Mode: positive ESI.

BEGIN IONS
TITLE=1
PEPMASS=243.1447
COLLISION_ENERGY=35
70.0648 100 C4H8N+
83.1042 10
129.9670 11
130.8470 9
135.1738 10
141.1013 22 C7H13N2O+
160.0674 9
169.0964 19 C8H13N2O2+ (loss of C2H6N2O)
192.2325 11
226.1617 10
END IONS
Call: Ion formula probably C10H19N4O3+. This scan alone may not settle the call. (p = 0.78). Retention 551 s.

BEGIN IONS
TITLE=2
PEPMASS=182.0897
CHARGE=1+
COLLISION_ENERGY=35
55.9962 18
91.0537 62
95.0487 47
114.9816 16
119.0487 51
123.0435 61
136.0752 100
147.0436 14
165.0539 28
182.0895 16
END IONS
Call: Ion formula C6H13N3NaO2+; adduct and structure open. Another ion of the same compound would help confirm this. Some main peaks are unassigned, so the spectrum may be mixed. The spectrum may be mixed. Retention 551 s.

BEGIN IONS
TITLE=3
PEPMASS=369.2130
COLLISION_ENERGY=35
65.0984 18
70.0648 100 C4H8N+
95.0927 21
116.0699 28 C5H10NO2+
147.1395 20
169.1329 66 C9H17N2O+
173.0916 54 C7H13N2O3+
197.1277 34 C10H17N2O2+
254.1496 25 C12H20N3O3+
369.2126 44 precursor
END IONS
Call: [M+H]+ of C17H28N4O5; probably Pro-Val-Gly-Pro, CC(C)C(NC(=O)C1CCCN1)C(=O)NCC(=O)N1CCCC1C(=O)O or a near isomer. Class: Polypeptides. (p = 0.70). Retention 552 s.
Possible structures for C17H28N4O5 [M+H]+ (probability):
- Pro-Val-Gly-Pro, CC(C)C(NC(=O)C1CCCN1)C(=O)NCC(=O)N1CCCC1C(=O)O 70%
- something else 30%

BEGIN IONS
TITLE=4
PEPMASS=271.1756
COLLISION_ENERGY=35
70.0647 91 C4H8N+
75.0790 72
92.9235 71
98.0596 100 C5H8NO+
100.9223 67
END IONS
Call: Ion C12H23N4O3+, likely [M+H]+ of C12H22N4O3; structure open. This scan alone may not settle the call. (p = 0.75). Retention 552 s.
Possible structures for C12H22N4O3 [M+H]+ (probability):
- NCCCCC(NC(=O)C1CCCN1C=O)C(N)=O (in silico) 14%
- something else 86%

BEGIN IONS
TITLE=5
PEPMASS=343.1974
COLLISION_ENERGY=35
70.0648 88 C4H8N+
97.9799 25
116.9171 25
127.0863 41 C6H11N2O+
187.1073 100 C8H15N2O3+
244.1286 38 C10H18N3O4+ (loss of C5H9NO)
326.1633 29
END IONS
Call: Ion C15H27N4O5+, likely [M+H]+ of C15H26N4O5; structure open. Class: Polypeptides. This scan alone may not settle the call. (p = 0.93). Retention 554 s.
Possible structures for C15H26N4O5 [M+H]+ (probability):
- CC(NC(=O)C1CCCN1C(=O)CNC(=O)C(N)C(C)C)C(=O)O (in silico) 21%
- something else 79%

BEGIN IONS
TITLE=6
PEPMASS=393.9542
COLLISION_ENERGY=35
71.0852 22
90.9764 23
117.0169 22 C4H5O4+
133.0854 19
180.8878 21
195.1221 38
197.9195 40 CH2ClKNO6+
234.9501 21
325.9664 100 C7H10ClKNO9+ (loss of CHNaO2)
373.0586 21
END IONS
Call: Ion formula probably C8H11ClKNNaO11+. Another ion of the same compound would help confirm this. (p = 0.52). Retention 555 s.

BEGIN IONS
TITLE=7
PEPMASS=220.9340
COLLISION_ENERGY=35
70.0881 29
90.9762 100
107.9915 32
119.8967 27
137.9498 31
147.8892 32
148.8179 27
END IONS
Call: Likely inorganic or metal-containing ion. (p = 0.65). Retention 555 s.

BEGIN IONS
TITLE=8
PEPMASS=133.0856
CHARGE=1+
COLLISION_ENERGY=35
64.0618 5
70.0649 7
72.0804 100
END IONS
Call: Ion formula probably C6H13O3+. Some main peaks are unassigned, so the spectrum may be mixed. The spectrum may be mixed. Retention 556 s.

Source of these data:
Sample origin: Homo sapiens
MS platform: Obitrap ID-X Tribrid
Study design: Human tibial bone from four body donors was sampled fresh and again after skeletonisation outdoors at several post-mortem intervals. Metabolomics and lipidomics were run to find markers that separate fresh from decomposed bone and estimate the post-mortem interval.
Sample metadata: decomposition stage: Skeletonised; clinical group: deceased body donor; material: tibial bone; time: 872 days post-mortem; method: HILIC, positive ESI, metabolomics
Data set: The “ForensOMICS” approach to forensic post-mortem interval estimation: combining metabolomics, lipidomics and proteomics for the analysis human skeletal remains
